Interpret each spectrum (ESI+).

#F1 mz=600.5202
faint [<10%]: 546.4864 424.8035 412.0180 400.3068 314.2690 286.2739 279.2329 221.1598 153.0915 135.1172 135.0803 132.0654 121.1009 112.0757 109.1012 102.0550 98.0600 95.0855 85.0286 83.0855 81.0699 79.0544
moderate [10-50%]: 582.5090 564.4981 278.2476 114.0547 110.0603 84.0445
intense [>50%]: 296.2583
A weak lead: Cer 35:1;O5, C35H69NO6, [M+H]+. Confidence 0.54. Eluted at 569 s.
Peak assignments: 582.5090 C35H68NO5+ | 564.4981 C35H66NO4+ | 400.3068 C22H42NO5+ | 314.2690 C18H36NO3+ | 296.2583 C18H34NO2+ | 286.2739 C17H36NO2+ | 279.2329 C18H31O2+ | 278.2476 C18H32NO+ | 135.0803 C9H11O+ | 114.0547 C5H8NO2+ | 112.0757 C6H10NO+ | 110.0603 C6H8NO+ | 109.1012 C8H13+ | 102.0550 C4H8NO2+ | 98.0600 C5H8NO+ | 84.0445 C4H6NO+ | 83.0855 C6H11+

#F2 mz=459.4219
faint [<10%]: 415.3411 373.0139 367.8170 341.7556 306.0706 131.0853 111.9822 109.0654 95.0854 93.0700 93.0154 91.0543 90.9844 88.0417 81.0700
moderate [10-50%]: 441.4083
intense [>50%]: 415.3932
Best ion formula, uncertain: C31H55O2+. Confidence 0.84. Eluted at 556 s.
Peak assignments: 441.4083 C31H53O+ | 415.3932 C29H51O+ | 131.0853 C10H11+ | 109.0654 C7H9O+ | 95.0854 C7H11+ | 93.0700 C7H9+ | 91.0543 C7H7+ | 81.0700 C6H9+
Chance of each structure for C31H54O2 [M+H]+: CC(C)CCCC(C)C1CCC2(C(C)O)C3=CCC4C(C)(C)C(O)CCC4(C)C3CCC12C, p=0.04 | CCC(CCC(C)C1CCC2C3CCC4CC(OC(C)=O)CCC4(C)C3CCC12C)C(C)C, p=0.03 | not listed, p=0.93

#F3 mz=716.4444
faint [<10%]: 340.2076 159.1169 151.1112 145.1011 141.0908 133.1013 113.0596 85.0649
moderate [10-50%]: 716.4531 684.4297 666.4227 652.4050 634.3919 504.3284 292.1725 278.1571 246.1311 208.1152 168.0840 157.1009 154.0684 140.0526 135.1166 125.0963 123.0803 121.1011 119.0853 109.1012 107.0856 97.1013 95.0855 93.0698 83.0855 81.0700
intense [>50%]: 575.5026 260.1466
Low-mass fragments fit 159.1169 C12H15+, 157.1009 C12H13+, 145.1011 C11H13+, 141.0908 C8H13O2+, 135.1166 C10H15+, 133.1013 C10H13+, 125.0963 C8H13O+, 123.0803 C8H11O+, 119.0853 C9H11+, 113.0596 C6H9O2+, 109.1012 C8H13+, 107.0856 C8H11+, 97.1013 C7H13+, 95.0855 C7H11+, 93.0698 C7H9+, 85.0649 C5H9O+, 83.0855 C6H11+, 81.0700 C6H9+. Eluted at 560 s.

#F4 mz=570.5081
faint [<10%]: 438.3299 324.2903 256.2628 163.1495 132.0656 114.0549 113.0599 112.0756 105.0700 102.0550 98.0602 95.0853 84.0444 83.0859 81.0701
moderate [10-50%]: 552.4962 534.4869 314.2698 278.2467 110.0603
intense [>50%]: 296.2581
A weak lead: Cer 34:1;O4, C34H67NO5, [M+H]+. Confidence 0.82. Eluted at 582 s.
Peak assignments: 552.4962 C34H66NO4+ | 534.4869 C34H64NO3+ | 314.2698 C18H36NO3+ | 296.2581 C18H34NO2+ | 278.2467 C18H32NO+ | 256.2628 C16H34NO+ | 132.0656 C5H10NO3+ | 114.0549 C5H8NO2+ | 112.0756 C6H10NO+ | 110.0603 C6H8NO+ | 102.0550 C4H8NO2+ | 98.0602 C5H8NO+ | 95.0853 C7H11+ | 84.0444 C4H6NO+

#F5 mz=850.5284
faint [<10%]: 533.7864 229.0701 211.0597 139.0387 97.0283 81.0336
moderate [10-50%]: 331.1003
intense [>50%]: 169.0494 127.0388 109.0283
Low-mass fragments fit 139.0387 C7H7O3+, 127.0388 C6H7O3+, 109.0283 C6H5O2+, 97.0283 C5H5O2+, 81.0336 C5H5O+. Eluted at 583 s.

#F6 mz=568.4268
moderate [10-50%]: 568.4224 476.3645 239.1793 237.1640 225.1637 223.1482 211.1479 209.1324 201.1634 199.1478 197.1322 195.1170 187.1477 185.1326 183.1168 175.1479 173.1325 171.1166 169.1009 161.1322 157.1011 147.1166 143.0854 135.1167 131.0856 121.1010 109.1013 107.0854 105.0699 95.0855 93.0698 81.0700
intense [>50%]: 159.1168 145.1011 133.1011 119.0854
Low-mass fragments fit 173.1325 C13H17+, 171.1166 C13H15+, 169.1009 C13H13+, 161.1322 C12H17+, 159.1168 C12H15+, 157.1011 C12H13+, 147.1166 C11H15+, 145.1011 C11H13+, 143.0854 C11H11+, 135.1167 C10H15+, 133.1011 C10H13+, 131.0856 C10H11+, 119.0854 C9H11+, 109.1013 C8H13+, 107.0854 C8H11+, 105.0699 C8H9+, 95.0855 C7H11+, 93.0698 C7H9+, 81.0700 C6H9+. Formula candidates: C36H59NO2P+, score 0.13. Eluted at 567 s.

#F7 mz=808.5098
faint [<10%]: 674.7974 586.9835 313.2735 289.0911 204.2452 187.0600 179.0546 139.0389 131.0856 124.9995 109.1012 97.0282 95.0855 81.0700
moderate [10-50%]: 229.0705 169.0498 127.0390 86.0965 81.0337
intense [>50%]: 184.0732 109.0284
Best ion formula, uncertain: C44H75NO10P+. Confidence 0.66. Eluted at 568 s.
Peak assignments: 229.0705 C10H13O6+ | 187.0600 C8H11O5+ | 184.0732 C5H15NO4P+ | 169.0498 C8H9O4+ | 139.0389 C7H7O3+ | 127.0390 C6H7O3+ | 109.0284 C6H5O2+ | 86.0965 C5H12N+ | 81.0700 C6H9+ | 81.0337 C5H5O+

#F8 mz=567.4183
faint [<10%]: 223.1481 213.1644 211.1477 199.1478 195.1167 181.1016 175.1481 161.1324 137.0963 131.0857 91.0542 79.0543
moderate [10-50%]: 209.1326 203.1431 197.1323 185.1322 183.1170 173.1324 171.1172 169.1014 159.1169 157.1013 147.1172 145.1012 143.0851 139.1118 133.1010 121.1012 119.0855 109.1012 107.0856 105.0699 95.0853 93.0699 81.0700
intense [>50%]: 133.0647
[M+H]+ of C40H54O2; a weak lead is 4'-hydroxyechinenone, CC(C=CC=C(C)C=CC1=C(C)C(=O)CCC1(C)C)=CC=CC=C(C)C=CC=C(C)C=CC1=C(C)C(O)CCC1(C)C or something close to it. Confidence 0.51. Eluted at 576 s.
Peak assignments: 223.1481 C17H19+ | 213.1644 C16H21+ | 211.1477 C16H19+ | 209.1326 C16H17+ | 203.1431 C14H19O+ | 199.1478 C15H19+ | 197.1323 C15H17+ | 195.1167 C15H15+ | 185.1322 C14H17+ | 183.1170 C14H15+ | 181.1016 C14H13+ | 175.1481 C13H19+ | 173.1324 C13H17+ | 171.1172 C13H15+ | 169.1014 C13H13+ | 161.1324 C12H17+ | 159.1169 C12H15+ | 157.1013 C12H13+ | 147.1172 C11H15+ | 145.1012 C11H13+ | 143.0851 C11H11+ | 139.1118 C9H15O+ | 137.0963 C9H13O+ | 133.1010 C10H13+ | 133.0647 C9H9O+ | 131.0857 C10H11+ | 119.0855 C9H11+ | 109.1012 C8H13+ | 107.0856 C8H11+ | 105.0699 C8H9+ | 95.0853 C7H11+ | 93.0699 C7H9+ | 91.0542 C7H7+ | 81.0700 C6H9+ | 79.0543 C6H7+
Chance of each structure for C40H54O2 [M+H]+: 3'-Hydroxyechinenone, CC(C=CC=C(C)C=CC1=C(C)CC(O)CC1(C)C)=CC=CC=C(C)C=CC=C(C)C=CC1=C(C)C(=O)CCC1(C)C, p=0.17 | 4'-hydroxyechinenone, CC(C=CC=C(C)C=CC1=C(C)C(=O)CCC1(C)C)=CC=CC=C(C)C=CC=C(C)C=CC1=C(C)C(O)CCC1(C)C, p=0.10 | CC(C=CC=C(C)C=CC1=C(C)C(=O)CCC1(C)C)=CC=CC=C(C)C=CC=C(C)C=CC1=C(C)CCC(O)C1(C)C, p=0.04 | not listed, p=0.69

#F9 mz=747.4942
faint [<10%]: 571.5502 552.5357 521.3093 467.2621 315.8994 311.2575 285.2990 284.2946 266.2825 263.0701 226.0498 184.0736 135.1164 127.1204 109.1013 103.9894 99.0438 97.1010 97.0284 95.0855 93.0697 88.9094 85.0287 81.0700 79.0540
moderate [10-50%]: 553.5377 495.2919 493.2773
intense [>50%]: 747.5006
Low-mass fragments fit 135.1164 C10H15+, 109.1013 C8H13+, 99.0438 C5H7O2+, 97.1010 C7H13+, 97.0284 C5H5O2+, 95.0855 C7H11+, 93.0697 C7H9+, 85.0287 C4H5O2+, 81.0700 C6H9+, 79.0540 C6H7+. Eluted at 601 s.

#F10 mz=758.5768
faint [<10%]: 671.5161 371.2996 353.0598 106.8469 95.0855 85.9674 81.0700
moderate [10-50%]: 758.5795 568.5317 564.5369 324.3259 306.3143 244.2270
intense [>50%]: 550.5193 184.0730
Low-mass fragments fit 95.0855 C7H11+, 81.0700 C6H9+. Eluted at 588 s.

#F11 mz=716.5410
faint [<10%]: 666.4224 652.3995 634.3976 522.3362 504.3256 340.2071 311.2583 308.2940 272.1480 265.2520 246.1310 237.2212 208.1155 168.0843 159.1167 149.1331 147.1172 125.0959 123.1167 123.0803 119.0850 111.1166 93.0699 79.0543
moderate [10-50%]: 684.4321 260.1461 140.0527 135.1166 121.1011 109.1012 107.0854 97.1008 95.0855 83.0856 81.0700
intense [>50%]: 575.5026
Low-mass fragments fit 135.1166 C10H15+, 123.1167 C9H15+, 123.0803 C8H11O+, 109.1012 C8H13+, 107.0854 C8H11+, 97.1008 C7H13+, 95.0855 C7H11+, 93.0699 C7H9+, 83.0856 C6H11+, 81.0700 C6H9+, 79.0543 C6H7+. Eluted at 555 s.

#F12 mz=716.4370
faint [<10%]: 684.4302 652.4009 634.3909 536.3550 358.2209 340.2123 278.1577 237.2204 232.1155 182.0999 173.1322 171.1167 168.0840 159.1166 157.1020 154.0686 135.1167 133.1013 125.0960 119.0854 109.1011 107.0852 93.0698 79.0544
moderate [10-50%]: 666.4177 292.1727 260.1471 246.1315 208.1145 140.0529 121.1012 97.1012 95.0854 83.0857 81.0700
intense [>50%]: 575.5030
Low-mass fragments fit 173.1322 C13H17+, 135.1167 C10H15+, 125.0960 C8H13O+, 119.0854 C9H11+, 109.1011 C8H13+, 107.0852 C8H11+, 97.1012 C7H13+, 95.0854 C7H11+, 93.0698 C7H9+, 83.0857 C6H11+, 81.0700 C6H9+. Eluted at 560 s.

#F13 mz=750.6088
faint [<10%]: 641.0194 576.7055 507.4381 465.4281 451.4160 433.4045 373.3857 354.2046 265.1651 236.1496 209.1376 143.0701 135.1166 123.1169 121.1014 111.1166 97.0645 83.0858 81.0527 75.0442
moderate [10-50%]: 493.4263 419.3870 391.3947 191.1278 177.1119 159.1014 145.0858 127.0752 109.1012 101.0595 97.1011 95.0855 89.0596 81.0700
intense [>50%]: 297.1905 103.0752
Likely formula C41H80O10 ([M+NH4]+, ion C41H84NO10+). Confidence 0.81. Eluted at 593 s.
Peak assignments: 391.3947 C27H51O+ | 297.1905 C13H29O7+ | 265.1651 C12H25O6+ | 236.1496 C10H22NO5+ | 209.1376 C9H21O5+ | 191.1278 C9H19O4+ | 159.1014 C8H15O3+ | 145.0858 C7H13O3+ | 143.0701 C7H11O3+ | 135.1166 C10H15+ | 127.0752 C7H11O2+ | 123.1169 C9H15+ | 111.1166 C8H15+ | 109.1012 C8H13+ | 103.0752 C5H11O2+ | 101.0595 C5H9O2+ | 97.1011 C7H13+ | 97.0645 C6H9O+ | 95.0855 C7H11+ | 83.0858 C6H11+ | 81.0700 C6H9+ | 75.0442 C3H7O2+

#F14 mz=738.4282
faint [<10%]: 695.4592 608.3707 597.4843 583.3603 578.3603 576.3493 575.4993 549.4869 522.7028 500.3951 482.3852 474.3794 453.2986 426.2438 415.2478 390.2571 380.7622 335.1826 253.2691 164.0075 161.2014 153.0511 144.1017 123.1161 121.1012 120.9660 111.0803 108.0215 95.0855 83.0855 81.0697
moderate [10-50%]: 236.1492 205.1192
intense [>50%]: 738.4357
Low-mass fragments fit 144.1017 C7H14NO2+, 123.1161 C9H15+, 111.0803 C7H11O+, 95.0855 C7H11+, 83.0855 C6H11+, 81.0697 C6H9+. Eluted at 558 s.

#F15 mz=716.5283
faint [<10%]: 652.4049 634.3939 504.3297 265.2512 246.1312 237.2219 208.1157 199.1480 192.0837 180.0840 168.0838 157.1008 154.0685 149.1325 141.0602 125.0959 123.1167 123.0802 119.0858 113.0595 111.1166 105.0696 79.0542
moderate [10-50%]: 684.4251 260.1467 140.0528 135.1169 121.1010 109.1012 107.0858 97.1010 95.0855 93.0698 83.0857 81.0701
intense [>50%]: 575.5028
Low-mass fragments fit 157.1008 C12H13+, 149.1325 C11H17+, 135.1169 C10H15+, 125.0959 C8H13O+, 123.0802 C8H11O+, 113.0595 C6H9O2+, 109.1012 C8H13+, 107.0858 C8H11+, 97.1010 C7H13+, 95.0855 C7H11+, 93.0698 C7H9+, 83.0857 C6H11+, 81.0701 C6H9+. Eluted at 556 s.

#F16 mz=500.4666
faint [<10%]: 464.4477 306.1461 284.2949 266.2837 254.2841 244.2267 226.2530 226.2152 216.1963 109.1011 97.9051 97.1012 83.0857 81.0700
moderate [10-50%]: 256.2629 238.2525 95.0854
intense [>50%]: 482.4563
A weak lead: Cer 30:0;O3, C30H61NO4, [M+H]+. Confidence 0.55. Eluted at 565 s.
Peak assignments: 482.4563 C30H60NO3+ | 464.4477 C30H58NO2+ | 284.2949 C18H38NO+ | 266.2837 C18H36N+ | 256.2629 C16H34NO+ | 244.2267 C14H30NO2+ | 238.2525 C16H32N+ | 226.2530 C15H32N+ | 109.1011 C8H13+ | 97.1012 C7H13+ | 95.0854 C7H11+ | 83.0857 C6H11+ | 81.0700 C6H9+

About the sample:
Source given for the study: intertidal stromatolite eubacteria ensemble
Instrument: Q Exactive
Preparation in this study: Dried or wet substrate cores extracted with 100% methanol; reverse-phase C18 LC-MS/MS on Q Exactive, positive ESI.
Run details: method: C18 reverse phase, positive ESI, Q Exactive; setting: Middle of pool; time: day 2; core depth: middle; extract: methanol (100%); material: stromatolite substrate core
Dataset: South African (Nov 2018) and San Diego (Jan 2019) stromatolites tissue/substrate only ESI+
